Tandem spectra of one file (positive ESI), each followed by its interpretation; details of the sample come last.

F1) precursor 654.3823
70.0655 100 C4H8N+
72.0811 6 C4H10N+
75.0800 5 C4H11O+
86.0966 42 C5H12N+
98.0602 6 C5H8NO+
110.0718 6 C5H8N3+
126.0551 6 C6H8NO2+
183.1496 31 C10H19N2O+
184.1530 5
200.1401 8 C9H18N3O2+
211.1446 20 C11H19N2O2+
216.0977 8 C8H14N3O4+
228.1348 5 C10H18N3O3+
229.1552 17 C11H21N2O3+
308.1980 5 C16H26N3O3+
326.2071 22
382.8144 7
427.2554 49 C20H35N4O6+
428.2588 9
574.5197 5
583.1045 6
600.1877 5
Call: C30H52N7O9+; most likely C30H51N7O9 as [M+H]+. No structure assigned. It comes off at 4.2 min.
Ranked candidates for C30H51N7O9 [M+H]+: 0.52 CCC(C)C(NC(=O)C(N)CC(N)=O)C(=O)N1CCCC1C(=O)N1CCCC1C(=O)NC(CC(C)C)C(=O)NC(C(=O)O)C(C)O; 0.06 CC(C)CC(NC(=O)C1CCCN1C(=O)C1CCCN1C(=O)C(CC(C)C)NC(=O)C(N)CC(N)=O)C(=O)NC(C(=O)O)C(C)O; 0.03 CCC(C)C(NC(=O)C1CCCN1C(=O)C1CCCN1C(=O)C(NC(=O)C(N)CC(N)=O)C(C)CC)C(=O)NC(C(=O)O)C(C)O (in silico); 0.39 other

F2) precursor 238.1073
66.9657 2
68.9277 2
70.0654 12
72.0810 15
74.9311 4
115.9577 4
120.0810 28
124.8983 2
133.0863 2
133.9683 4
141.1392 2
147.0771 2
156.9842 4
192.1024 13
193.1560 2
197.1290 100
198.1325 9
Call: Ion formula probably C12H16NO4+. The call may need more than this one scan. Much of the strong signal is not assigned to this ion. It comes off at 4.3 min.

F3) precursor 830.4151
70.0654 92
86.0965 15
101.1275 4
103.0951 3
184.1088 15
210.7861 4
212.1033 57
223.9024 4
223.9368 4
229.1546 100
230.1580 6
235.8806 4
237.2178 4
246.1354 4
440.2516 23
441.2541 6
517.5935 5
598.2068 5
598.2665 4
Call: Small ions: 86.0965 C5H12N+, 70.0654 C4H8N+. Often a marker: 70.0654 (proline immonium); isomers are possible. It comes off at 4.4 min.

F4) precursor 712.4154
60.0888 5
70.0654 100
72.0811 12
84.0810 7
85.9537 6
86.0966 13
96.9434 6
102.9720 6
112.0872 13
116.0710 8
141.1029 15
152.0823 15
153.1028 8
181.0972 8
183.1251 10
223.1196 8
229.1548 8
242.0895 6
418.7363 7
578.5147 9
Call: Small ions: 153.1028 C8H13N2O+, 152.0823 C7H10N3O+, 141.1029 C7H13N2O+, 116.0710 C5H10NO2+, 112.0872 C5H10N3+, 86.0966 C5H12N+, 84.0810 C5H10N+, 72.0811 C4H10N+, 70.0654 C4H8N+. Often a marker: 70.0654 (proline immonium); isomers are possible. It comes off at 4.4 min.

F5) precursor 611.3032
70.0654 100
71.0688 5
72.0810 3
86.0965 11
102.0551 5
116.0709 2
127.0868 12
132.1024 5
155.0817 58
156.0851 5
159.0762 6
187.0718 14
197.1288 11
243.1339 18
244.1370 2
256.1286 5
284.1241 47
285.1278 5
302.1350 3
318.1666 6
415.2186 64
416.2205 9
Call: Small ions: 159.0762 C6H11N2O3+, 155.0817 C7H11N2O2+, 127.0868 C6H11N2O+, 102.0551 C4H8NO2+, 86.0965 C5H12N+, 70.0654 C4H8N+. Often a marker: 70.0654 (proline immonium); isomers are possible. It comes off at 4.4 min.

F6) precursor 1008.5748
70.0654 100 C4H8N+
70.8774 8
72.9178 7
73.0927 6
84.0444 9 C4H6NO+
86.0966 12 C5H12N+
95.8926 7
101.0711 31 C4H9N2O+
115.0865 7 C5H11N2O+
169.1336 11 C9H17N2O+
197.1293 16 C10H17N2O2+
226.1186 45 C10H16N3O3+
230.1135 28 C9H16N3O4+
309.8167 8
311.7933 7
339.2030 10
363.3962 8
398.7630 9
Call: Ion formula probably C46H78N11O14+. It comes off at 4.5 min.

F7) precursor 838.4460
70.0654 100 C4H8N+
86.0965 9 C5H12N+
120.0809 7 C8H10N+
127.0870 7 C6H11N2O+
155.0817 65 C7H11N2O2+
156.0848 3
183.0770 3
183.1496 52 C10H19N2O+
184.1533 3
213.0875 6 C9H13N2O4+
217.1337 20 C13H17N2O+
230.1135 35 C9H16N3O4+
240.1711 10 C12H22N3O2+
245.1282 9 C14H17N2O2+
252.1345 16 C12H18N3O3+
284.1242 14 C12H18N3O5+
337.2233 30
338.2268 4
365.2186 10
594.3268 2
699.9886 2
751.0017 2
Call: Tentatively CCC(C)C(NC(=O)C1CCCN1C(=O)CNC(=O)C1CCCN1C(=O)C(Cc1ccccc1)NC(=O)C1CCCN1)C(=O)N1CCCC1C(=O)NC(CC(N)=O)C(=O)O or a related isomer (C41H59N9O10, [M+H]+). Likely class: Peptidomimetics. It comes off at 4.5 min.
Ranked candidates for C41H59N9O10 [M+H]+: 0.42 CCC(C)C(NC(=O)C1CCCN1C(=O)CNC(=O)C1CCCN1C(=O)C(Cc1ccccc1)NC(=O)C1CCCN1)C(=O)N1CCCC1C(=O)NC(CC(N)=O)C(=O)O; 0.03 CC(C)CC(NC(=O)C1CCCN1C(=O)CNC(=O)C1CCCN1C(=O)C(Cc1ccccc1)NC(=O)C1CCCN1)C(=O)N1CCCC1C(=O)NC(CC(N)=O)C(=O)O (in silico); 0.55 other

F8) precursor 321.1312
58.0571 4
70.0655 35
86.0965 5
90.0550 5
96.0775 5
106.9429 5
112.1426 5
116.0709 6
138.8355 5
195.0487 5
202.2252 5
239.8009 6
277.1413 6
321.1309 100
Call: Precursor loses CO2 to 277.1413. Small ions: 116.0709 C5H10NO2+, 90.0550 C3H8NO2+, 86.0965 C5H12N+, 70.0655 C4H8N+. Often a marker: 70.0655 (proline immonium); isomers are possible. It comes off at 4.5 min.

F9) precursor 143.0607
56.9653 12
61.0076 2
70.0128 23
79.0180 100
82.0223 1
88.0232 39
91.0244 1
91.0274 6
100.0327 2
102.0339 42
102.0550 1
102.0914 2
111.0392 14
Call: Small ions: 102.0339 C7H4N+. It comes off at 4.5 min.

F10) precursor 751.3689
70.0655 100 C4H8N+
72.0811 22 C4H10N+
86.0966 6 C5H12N+
120.0811 5 C8H10N+
123.9796 4
125.0482 4
136.0762 9 C8H10NO+
166.0863 6 C9H12NO2+
169.1340 20 C9H17N2O+
197.1293 13 C10H17N2O2+
204.9737 4 C4HN2O8+
231.8116 4
233.1289 8 C13H17N2O2+
261.1237 8 C14H17N2O3+
263.1393 17 C14H19N2O3+
326.1720 6 C15H24N3O5+
523.9387 4
541.5982 4
599.7769 4
627.2452 4
632.3597 4
661.6373 4
Call: Tentatively CC(C)C(NC(=O)C1CCCN1C(=O)C(N)Cc1ccc(O)cc1)C(=O)NC(CCC(=O)O)C(=O)N1CCCC1C(=O)NC(Cc1ccccc1)C(=O)O or a related isomer (C38H50N6O10, [M+H]+). It comes off at 4.5 min.
Ranked candidates for C38H50N6O10 [M+H]+: 0.61 CC(C)C(NC(=O)C1CCCN1C(=O)C(N)Cc1ccc(O)cc1)C(=O)NC(CCC(=O)O)C(=O)N1CCCC1C(=O)NC(Cc1ccccc1)C(=O)O; 0.39 other

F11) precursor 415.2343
70.0655 100 C4H8N+
71.0689 5
86.0966 15 C5H12N+
87.0998 1
98.0602 2
116.0709 2
120.0813 2
126.0553 2
158.8607 1
159.0918 2
183.1497 16 C10H19N2O+
188.0712 13 C11H10NO2+
189.0747 1
205.0977 10 C11H13N2O2+
211.1445 15 C11H19N2O2+
256.1445 1
295.7869 1
302.1500 62 C16H20N3O3+ (loss of C6H11NO)
303.1535 10
415.2346 15 precursor
Call: Tentatively CCC(C)C(N)C(=O)N1CCCC1C(=O)NC(Cc1c[nH]c2ccccc12)C(=O)O or a related isomer (C22H30N4O4, [M+H]+). It comes off at 4.5 min.
Ranked candidates for C22H30N4O4 [M+H]+: 0.17 CC(C)CC(N)C(=O)N1CCCC1C(=O)NC(Cc1c[nH]c2ccccc12)C(=O)O; 0.06 CCC(C)C(N)C(=O)N1CCCC1C(=O)NC(Cc1c[nH]c2ccccc12)C(=O)O; 0.77 other

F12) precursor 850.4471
70.0655 30 C4H8N+
84.0809 13 C5H10N+
85.0203 3
98.0966 3
132.0812 54 C9H10N+
133.0845 3
167.0821 18 C8H11N2O2+
182.8705 3
183.1499 4 C10H19N2O+
201.1394 100 C13H17N2+
202.1427 11
229.1338 34 C14H17N2O+
230.1141 25 C9H16N3O4+
230.1368 3
257.1288 43 C15H17N2O2+
258.1321 3
390.4325 3
411.2038 11
679.8480 3
751.2354 3
769.0199 3
792.8325 3
Call: Ion formula probably C42H60N9O10+. It comes off at 4.5 min.

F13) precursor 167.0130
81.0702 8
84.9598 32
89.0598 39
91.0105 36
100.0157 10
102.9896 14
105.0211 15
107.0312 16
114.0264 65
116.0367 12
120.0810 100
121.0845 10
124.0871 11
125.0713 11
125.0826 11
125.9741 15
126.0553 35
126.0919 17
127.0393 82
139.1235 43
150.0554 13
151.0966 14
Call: No confident match or formula. It comes off at 4.5 min.

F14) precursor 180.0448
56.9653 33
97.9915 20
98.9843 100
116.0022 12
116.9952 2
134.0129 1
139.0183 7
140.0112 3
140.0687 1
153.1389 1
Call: Reads as calcium adduct ion (CaC6H10N3O+). It comes off at 4.5 min.

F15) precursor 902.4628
70.0655 77 C4H8N+
86.0965 11 C5H12N+
120.0811 52 C8H10N+
162.0914 2
167.0819 13 C8H11N2O2+
183.1496 3
184.1087 10 C8H14N3O2+
195.0771 7 C9H11N2O3+
201.1242 3
212.1034 45 C9H14N3O3+
213.1063 2
217.0973 7 C12H13N2O2+
229.1548 100 C11H21N2O3+
230.1579 11
235.1082 3
309.1450 3
332.1247 3
350.1347 15 C16H20N3O6+
435.2246 2
440.2509 16
441.2543 7
789.0870 2
Call: Tentatively CCC(C)C(NC(=O)C1CCCN1C(=O)C(CC(N)=O)NC(=O)C1CCCN1C(=O)C(NC(=O)C(CC(=O)O)NC(=O)C(CO)NC(=O)C(N)Cc1ccccc1)C(C)CC)C(=O)O or a related isomer (C42H63N9O13, [M+H]+). It comes off at 4.6 min.
Ranked candidates for C42H63N9O13 [M+H]+: 0.28 CCC(C)C(NC(=O)C1CCCN1C(=O)C(CC(N)=O)NC(=O)C1CCCN1C(=O)C(NC(=O)C(CC(=O)O)NC(=O)C(CO)NC(=O)C(N)Cc1ccccc1)C(C)CC)C(=O)O; 0.03 CCC(C)C(NC(=O)C(CC(=O)O)NC(=O)C(CO)NC(=O)C(N)Cc1ccccc1)C(=O)N1CCCC1C(=O)NC(CC(N)=O)C(=O)N1CCCC1C(=O)NC(CC(C)C)C(=O)O (in silico); 0.69 other

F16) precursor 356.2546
70.0654 13 C4H8N+
72.0811 4
84.0447 3
86.0965 40 C5H12N+
87.0998 2
98.0965 12 C6H12N+
113.0240 2
116.0709 17 C5H10NO2+
132.1025 8 C6H14NO2+
136.0762 3
154.1592 51 C10H20N+
155.1625 3
197.1656 21 C11H21N2O+ (loss of C7H13NO3)
211.1810 23 C12H23N2O+ (loss of C6H11NO3)
212.1844 3
239.1754 28 C13H23N2O2+ (loss of C5H11NO2)
240.1792 3
243.1705 100 C12H23N2O3+ (loss of C6H11NO)
244.1738 12
257.1861 2
257.2032 2
356.2546 36 precursor
Call: C18H34N3O4+; most likely C18H33N3O4 as [M+H]+. No structure assigned. It comes off at 4.6 min.

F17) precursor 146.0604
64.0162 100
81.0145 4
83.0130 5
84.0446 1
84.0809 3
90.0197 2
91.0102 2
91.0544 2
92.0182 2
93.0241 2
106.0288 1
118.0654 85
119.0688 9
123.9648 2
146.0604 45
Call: Composition C9H8NO+; not identified further. It comes off at 4.6 min.

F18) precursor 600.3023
70.0654 42 C4H8N+
72.0810 7 C4H10N+
72.9890 4
84.0809 25 C5H10N+
86.0966 12 C5H12N+
132.0812 75 C9H10N+
133.0844 8
169.1336 13 C9H17N2O+
177.0457 4
201.1392 100 C13H17N2+
202.1426 7
216.9259 4
229.1334 31 C14H17N2O+
230.1373 4
257.1285 50 C15H17N2O2+
258.1323 5
277.0285 4
296.0754 4
323.3318 3
338.1348 4
356.1821 15 C16H26N3O6+
357.1826 4
Call: C30H42N5O8+; most likely C30H41N5O8 as [M+H]+. No structure assigned. It comes off at 4.6 min.

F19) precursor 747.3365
54.0191 2
70.0654 100 C4H8N+
71.0688 4
72.0810 2
84.0809 8 C5H10N+
86.0966 3
129.1025 12 C6H13N2O+
130.0864 4 C6H12NO2+
147.1132 10 C6H15N2O2+
226.1550 2
232.0638 3
244.1655 18 C11H22N3O3+
274.9615 2
519.0148 2
617.6700 2
642.6269 2
Call: Ion formula probably C35H51N6O10S+. It comes off at 4.6 min.

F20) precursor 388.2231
70.0654 100 C4H8N+
71.0688 3
84.0808 13 C5H10N+
86.0965 2
88.0393 6 C3H6NO2+
98.0964 1
116.0708 3
120.0810 45 C8H10N+
132.0811 74 C9H10N+
133.0845 6
151.8250 1
201.1392 63 C13H17N2+ (loss of C8H13NO4)
202.1426 7
229.1334 25 C14H17N2O+ (loss of C7H13NO3)
229.8891 1
230.1370 2
257.1284 38 C15H17N2O2+ (loss of C6H13NO2)
258.1322 2
291.1701 26 C16H23N2O3+ (loss of C5H7NO)
292.1735 3
348.3724 1
388.2233 25 precursor
Call: Ion formula probably C21H30N3O4+. Likely class: Carboxylic acids and derivatives. It comes off at 4.7 min.

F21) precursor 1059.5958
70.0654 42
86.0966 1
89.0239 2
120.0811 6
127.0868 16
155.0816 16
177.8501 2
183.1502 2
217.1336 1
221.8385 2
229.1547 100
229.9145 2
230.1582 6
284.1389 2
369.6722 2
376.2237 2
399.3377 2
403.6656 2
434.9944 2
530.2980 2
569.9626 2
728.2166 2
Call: Small ions: 155.0816 C7H11N2O2+, 127.0868 C6H11N2O+, 120.0811 C8H10N+, 70.0654 C4H8N+. Often a marker: 70.0654 (proline immonium); isomers are possible. It comes off at 4.7 min.

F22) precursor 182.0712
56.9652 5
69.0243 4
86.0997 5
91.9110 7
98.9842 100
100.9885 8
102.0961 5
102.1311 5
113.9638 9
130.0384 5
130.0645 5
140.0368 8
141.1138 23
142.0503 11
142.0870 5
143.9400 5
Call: No confident match or formula. It comes off at 4.7 min.

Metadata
Organism or sample type: Staphylococcus aureus
Acquired on: Q Exactive
Preparation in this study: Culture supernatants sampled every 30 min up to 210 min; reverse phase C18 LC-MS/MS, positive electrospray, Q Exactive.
Sample: time: 210 min; material: culture supernatant; medium: RPMI + 10% LB; method: C18 reverse phase, positive mode, Q Exactive
Title: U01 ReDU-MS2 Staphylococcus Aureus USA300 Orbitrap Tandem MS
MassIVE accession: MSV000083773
